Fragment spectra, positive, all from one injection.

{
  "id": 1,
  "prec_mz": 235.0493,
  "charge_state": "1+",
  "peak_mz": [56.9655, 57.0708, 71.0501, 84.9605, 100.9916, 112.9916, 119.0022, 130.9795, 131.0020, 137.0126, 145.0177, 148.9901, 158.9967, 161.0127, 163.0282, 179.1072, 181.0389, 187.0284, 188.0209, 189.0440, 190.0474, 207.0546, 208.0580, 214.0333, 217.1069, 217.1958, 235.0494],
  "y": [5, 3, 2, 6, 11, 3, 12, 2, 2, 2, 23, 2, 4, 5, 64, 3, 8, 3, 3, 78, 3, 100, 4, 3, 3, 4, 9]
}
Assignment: Reads as metal adduct ion. Retention time: 90 s.

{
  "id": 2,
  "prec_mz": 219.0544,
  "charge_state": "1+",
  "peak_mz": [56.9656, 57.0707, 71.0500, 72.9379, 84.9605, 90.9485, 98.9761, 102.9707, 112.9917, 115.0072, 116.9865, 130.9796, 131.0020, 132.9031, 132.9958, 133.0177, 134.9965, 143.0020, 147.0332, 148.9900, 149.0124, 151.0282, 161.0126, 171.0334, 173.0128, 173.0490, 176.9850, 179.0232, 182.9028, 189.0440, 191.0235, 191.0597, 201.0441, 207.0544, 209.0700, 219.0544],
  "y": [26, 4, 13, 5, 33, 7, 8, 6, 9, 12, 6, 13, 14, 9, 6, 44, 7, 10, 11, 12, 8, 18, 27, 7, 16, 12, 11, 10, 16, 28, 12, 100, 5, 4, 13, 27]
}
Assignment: Reads as calcium adduct ion (CaC8H14NO2Na+). Retention time: 90 s.

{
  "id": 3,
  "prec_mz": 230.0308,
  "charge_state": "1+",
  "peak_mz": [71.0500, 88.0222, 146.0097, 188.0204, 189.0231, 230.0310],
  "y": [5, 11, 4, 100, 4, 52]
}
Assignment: Best ion formula, uncertain: C9H12NO2S2+. Retention time: 90 s.
Peak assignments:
230.0310: precursor
188.0204: C7H10NOS2+ loss of C2H2O
146.0097: C5H8NS2+ loss of C4H4O2
88.0222: C3H6NS+
71.0500: C4H7O+

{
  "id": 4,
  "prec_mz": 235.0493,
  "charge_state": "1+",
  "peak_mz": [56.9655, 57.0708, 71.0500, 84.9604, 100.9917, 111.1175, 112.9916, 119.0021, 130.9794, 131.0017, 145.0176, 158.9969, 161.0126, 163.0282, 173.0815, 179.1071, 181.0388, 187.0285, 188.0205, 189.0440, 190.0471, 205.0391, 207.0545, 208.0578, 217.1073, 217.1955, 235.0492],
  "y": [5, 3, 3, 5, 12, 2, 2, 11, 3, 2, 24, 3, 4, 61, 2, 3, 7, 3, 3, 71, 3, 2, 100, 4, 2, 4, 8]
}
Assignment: Reads as metal adduct ion. Retention time: 91 s.

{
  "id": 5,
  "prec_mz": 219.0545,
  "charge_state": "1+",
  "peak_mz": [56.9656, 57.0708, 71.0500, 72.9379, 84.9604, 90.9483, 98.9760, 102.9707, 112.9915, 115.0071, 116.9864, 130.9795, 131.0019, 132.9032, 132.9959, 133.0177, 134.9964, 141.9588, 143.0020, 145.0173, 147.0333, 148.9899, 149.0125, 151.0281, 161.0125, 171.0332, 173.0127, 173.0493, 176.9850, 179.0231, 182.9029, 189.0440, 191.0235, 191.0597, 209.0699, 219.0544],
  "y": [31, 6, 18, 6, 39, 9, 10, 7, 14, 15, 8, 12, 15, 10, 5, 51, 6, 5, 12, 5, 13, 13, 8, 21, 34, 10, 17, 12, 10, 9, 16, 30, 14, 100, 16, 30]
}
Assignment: Reads as calcium adduct ion (CaC8H14NO2Na+). Retention time: 91 s.

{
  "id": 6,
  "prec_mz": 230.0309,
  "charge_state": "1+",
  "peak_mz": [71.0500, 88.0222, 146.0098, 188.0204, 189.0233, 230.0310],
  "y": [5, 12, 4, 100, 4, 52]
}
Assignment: Best ion formula, uncertain: C9H12NO2S2+. Retention time: 91 s.
Possible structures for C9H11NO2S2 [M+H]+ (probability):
CC(=O)C(C(C)=O)=C1SCC(=S)N1C (in silico), p=0.13
not listed, p=0.87
Peak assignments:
230.0310: precursor
188.0204: C7H10NOS2+ loss of C2H2O
88.0222: C3H6NS+
71.0500: C4H7O+

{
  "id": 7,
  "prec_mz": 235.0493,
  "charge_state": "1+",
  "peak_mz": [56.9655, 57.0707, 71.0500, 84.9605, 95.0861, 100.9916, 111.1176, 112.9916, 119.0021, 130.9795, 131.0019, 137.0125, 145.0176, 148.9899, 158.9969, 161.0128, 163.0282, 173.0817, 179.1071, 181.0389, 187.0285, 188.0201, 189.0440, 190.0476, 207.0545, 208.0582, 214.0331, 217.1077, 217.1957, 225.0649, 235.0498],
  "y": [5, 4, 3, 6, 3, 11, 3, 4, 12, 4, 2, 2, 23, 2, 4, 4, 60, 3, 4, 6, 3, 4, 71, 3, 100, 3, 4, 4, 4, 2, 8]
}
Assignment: Reads as metal adduct ion. Retention time: 91 s.

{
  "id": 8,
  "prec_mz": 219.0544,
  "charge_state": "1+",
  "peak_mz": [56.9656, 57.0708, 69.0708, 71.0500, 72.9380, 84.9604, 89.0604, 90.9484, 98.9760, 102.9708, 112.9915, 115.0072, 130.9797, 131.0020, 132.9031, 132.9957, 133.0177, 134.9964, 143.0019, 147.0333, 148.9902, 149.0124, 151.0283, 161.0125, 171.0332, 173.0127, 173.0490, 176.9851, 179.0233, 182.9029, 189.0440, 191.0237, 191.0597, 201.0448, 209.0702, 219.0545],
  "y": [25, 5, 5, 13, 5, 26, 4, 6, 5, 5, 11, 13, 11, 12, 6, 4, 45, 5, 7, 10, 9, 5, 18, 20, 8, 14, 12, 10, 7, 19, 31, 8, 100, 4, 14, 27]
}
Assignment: Reads as calcium adduct ion (CaC8H14NO2Na+). Retention time: 92 s.

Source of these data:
Source given for the study: environmental samples
Method: hydroxyl derivatization
Project: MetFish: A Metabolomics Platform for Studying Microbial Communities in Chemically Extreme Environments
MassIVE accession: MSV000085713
